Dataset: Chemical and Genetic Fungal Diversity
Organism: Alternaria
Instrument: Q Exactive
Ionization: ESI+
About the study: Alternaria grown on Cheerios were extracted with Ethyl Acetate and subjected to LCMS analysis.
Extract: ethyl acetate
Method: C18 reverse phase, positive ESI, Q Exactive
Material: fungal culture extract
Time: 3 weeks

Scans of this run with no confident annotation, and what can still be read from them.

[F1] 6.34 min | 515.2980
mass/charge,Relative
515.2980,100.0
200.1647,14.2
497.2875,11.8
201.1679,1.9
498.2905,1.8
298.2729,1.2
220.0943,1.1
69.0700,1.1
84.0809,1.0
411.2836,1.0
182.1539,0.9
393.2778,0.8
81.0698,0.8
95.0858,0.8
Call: Tentative composition C28H44NaO7+. This ion alone may not settle the call.

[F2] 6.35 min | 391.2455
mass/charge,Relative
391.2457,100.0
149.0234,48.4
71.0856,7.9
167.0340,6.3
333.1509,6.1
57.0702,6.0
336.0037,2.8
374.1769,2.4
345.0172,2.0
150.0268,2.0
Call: C21H36NaO5+; most likely C21H36O5 as [M+Na]+. No structure assigned. This scan alone may not settle the call.
Annotated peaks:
- 391.2457 C21H36NaO5+ precursor
- 167.0340 C8H7O4+
- 149.0234 C8H5O3+
- 71.0856 C5H11+
- 57.0702 C4H9+

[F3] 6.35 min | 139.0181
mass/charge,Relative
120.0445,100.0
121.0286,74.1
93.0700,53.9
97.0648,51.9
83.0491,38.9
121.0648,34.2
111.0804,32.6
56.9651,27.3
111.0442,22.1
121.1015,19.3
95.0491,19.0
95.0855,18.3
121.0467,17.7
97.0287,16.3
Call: Likely calcium adduct ion: CaC4H7N2O+. This scan alone may not settle the call.

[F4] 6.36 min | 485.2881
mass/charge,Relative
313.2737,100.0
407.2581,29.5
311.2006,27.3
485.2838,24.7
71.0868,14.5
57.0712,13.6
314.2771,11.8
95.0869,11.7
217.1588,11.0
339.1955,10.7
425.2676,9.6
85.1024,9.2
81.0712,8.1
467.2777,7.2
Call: Tentative composition C22H46O9P+. This scan alone may not settle the call.

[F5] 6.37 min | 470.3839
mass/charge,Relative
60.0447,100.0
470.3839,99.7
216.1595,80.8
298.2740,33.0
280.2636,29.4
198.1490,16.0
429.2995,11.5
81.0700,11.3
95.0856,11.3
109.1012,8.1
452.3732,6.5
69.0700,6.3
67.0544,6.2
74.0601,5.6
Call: Tentatively the lipid Cer 27:2;O4 (C27H51NO5, [M+H]+).
Annotated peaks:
- 470.3839 C27H52NO5+ precursor
- 452.3732 C27H50NO4+ (H2O lost)
- 298.2740 C18H36NO2+ (C9H16O3 lost)
- 280.2636 C18H34NO+ (C9H18O4 lost)
- 216.1595 C11H22NO3+
- 198.1490 C11H20NO2+
- 109.1012 C8H13+
- 95.0856 C7H11+
- 81.0700 C6H9+
- 74.0601 C3H8NO+
- 69.0700 C5H9+
- 67.0544 C5H7+
- 60.0447 C2H6NO+

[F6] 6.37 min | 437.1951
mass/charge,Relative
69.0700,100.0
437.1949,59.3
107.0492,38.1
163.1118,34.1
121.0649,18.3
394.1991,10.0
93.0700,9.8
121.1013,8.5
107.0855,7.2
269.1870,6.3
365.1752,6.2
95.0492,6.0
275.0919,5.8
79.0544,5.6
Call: Tentative composition C26H29O6+.
Annotated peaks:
- 437.1949 C26H29O6+ precursor
- 365.1752 C23H25O4+ (C3H4O2 lost)
- 275.0919 C15H15O5+ (C11H14O lost)
- 163.1118 C11H15O+
- 121.0649 C8H9O+
- 107.0855 C8H11+
- 107.0492 C7H7O+
- 95.0492 C6H7O+
- 93.0700 C7H9+
- 79.0544 C6H7+
- 69.0700 C5H9+

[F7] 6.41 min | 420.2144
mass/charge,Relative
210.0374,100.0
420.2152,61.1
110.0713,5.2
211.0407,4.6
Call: Tentative composition C24H31NNaO4+. This ion alone may not settle the call. Much of the strong signal is not assigned to this ion.

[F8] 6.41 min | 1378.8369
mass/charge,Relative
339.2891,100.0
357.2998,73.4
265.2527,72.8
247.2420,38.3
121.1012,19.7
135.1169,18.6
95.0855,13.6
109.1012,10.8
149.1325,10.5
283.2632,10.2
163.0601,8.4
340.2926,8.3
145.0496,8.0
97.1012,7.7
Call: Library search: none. Formula: undetermined. Low-mass fragments fit 163.0601 C6H11O5+, 149.1325 C11H17+, 145.0496 C6H9O4+, 135.1169 C10H15+, 109.1012 C8H13+, 97.1012 C7H13+, 95.0855 C7H11+.

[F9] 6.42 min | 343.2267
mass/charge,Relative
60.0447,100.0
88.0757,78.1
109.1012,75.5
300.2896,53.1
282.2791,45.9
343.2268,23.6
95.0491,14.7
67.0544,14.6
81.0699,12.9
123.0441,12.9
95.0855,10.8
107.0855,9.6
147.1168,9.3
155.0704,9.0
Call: The ion is C22H31O3+. Much of the strong signal is not assigned to this ion.

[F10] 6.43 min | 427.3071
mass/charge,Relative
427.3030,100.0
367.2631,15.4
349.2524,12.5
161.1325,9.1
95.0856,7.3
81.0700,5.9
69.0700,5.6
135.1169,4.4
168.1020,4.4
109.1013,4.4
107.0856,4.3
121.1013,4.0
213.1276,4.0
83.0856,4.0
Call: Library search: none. Ranked ion formulas (unconfirmed): C25H39N4O2+ (score 0.28, explains 92%). Low-mass fragments fit 168.1020 C9H14NO2+, 161.1325 C12H17+, 135.1169 C10H15+, 109.1013 C8H13+, 107.0856 C8H11+, 95.0856 C7H11+, 83.0856 C6H11+, 81.0700 C6H9+, 69.0700 C5H9+.

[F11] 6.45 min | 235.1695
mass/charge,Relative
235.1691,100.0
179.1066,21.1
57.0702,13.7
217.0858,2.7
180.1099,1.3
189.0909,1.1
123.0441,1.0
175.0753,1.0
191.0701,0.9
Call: [M+H]+ of C15H22O2, probably 3,5-Ditert-butyl-4-hydroxybenzaldehyde, CC(C)(C)c1cc(C=O)cc(C(C)(C)C)c1O.
Structure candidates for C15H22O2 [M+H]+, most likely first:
- 3,5-Ditert-butyl-4-hydroxybenzaldehyde, CC(C)(C)c1cc(C=O)cc(C(C)(C)C)c1O (87%)
- 3,5-Di-tert-butylsalicylaldehyde, CC(C)(C)c1cc(C=O)c(O)c(C(C)(C)C)c1 (6%)
- none of these (7%)
Annotated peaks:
- 235.1691 C15H23O2+ precursor
- 179.1066 C11H15O2+ (C4H8 lost)
- 123.0441 C7H7O2+ (C8H16 lost)
- 57.0702 C4H9+ (C11H14O2 lost)

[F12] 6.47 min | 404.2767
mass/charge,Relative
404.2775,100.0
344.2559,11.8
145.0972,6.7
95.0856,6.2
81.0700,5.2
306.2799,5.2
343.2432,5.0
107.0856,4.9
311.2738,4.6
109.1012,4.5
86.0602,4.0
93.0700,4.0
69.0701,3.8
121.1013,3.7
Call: Tentative composition C22H39NNaO4+. This ion alone may not settle the call.
Annotated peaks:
- 404.2775 C22H39NNaO4+ precursor
- 344.2559 C20H35NNaO2+ (C2H4O2 lost)
- 306.2799 C20H36NO+ (C2H3NaO3 lost)
- 109.1012 C8H13+
- 107.0856 C8H11+
- 95.0856 C7H11+
- 93.0700 C7H9+
- 86.0602 C4H8NO+
- 81.0700 C6H9+
- 69.0701 C5H9+

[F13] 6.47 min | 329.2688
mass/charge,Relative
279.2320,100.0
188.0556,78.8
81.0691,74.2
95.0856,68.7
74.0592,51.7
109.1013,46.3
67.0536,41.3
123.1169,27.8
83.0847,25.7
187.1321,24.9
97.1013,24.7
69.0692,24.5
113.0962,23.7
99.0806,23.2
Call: C19H37O4+; most likely C19H36O4 as [M+H]+. No structure assigned.
Annotated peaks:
- 279.2320 C18H31O2+ (CH6O2 lost)
- 187.1321 C10H19O3+ (C9H18O lost)
- 123.1169 C9H15+
- 113.0962 C7H13O+
- 109.1013 C8H13+
- 99.0806 C6H11O+
- 97.1013 C7H13+
- 95.0856 C7H11+
- 83.0847 C6H11+
- 81.0691 C6H9+
- 69.0692 C5H9+
- 67.0536 C5H7+

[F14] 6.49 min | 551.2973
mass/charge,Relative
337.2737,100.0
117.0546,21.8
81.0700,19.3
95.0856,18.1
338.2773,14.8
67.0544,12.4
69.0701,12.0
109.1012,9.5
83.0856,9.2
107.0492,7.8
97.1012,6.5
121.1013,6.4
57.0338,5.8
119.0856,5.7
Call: Tentative composition C26H48O10P+.
Annotated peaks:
- 337.2737 C21H37O3+
- 119.0856 C9H11+
- 117.0546 C5H9O3+
- 109.1012 C8H13+
- 107.0492 C7H7O+
- 97.1012 C7H13+
- 95.0856 C7H11+
- 83.0856 C6H11+
- 81.0700 C6H9+
- 69.0701 C5H9+
- 67.0544 C5H7+
- 57.0338 C3H5O+

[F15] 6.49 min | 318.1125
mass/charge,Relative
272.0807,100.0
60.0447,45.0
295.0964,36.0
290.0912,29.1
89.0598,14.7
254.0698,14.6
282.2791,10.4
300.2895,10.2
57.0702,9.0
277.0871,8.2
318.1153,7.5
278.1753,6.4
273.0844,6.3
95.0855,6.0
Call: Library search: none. Formula: undetermined. Low-mass fragments fit 95.0855 C7H11+, 89.0598 C4H9O2+, 60.0447 C2H6NO+, 57.0702 C4H9+.
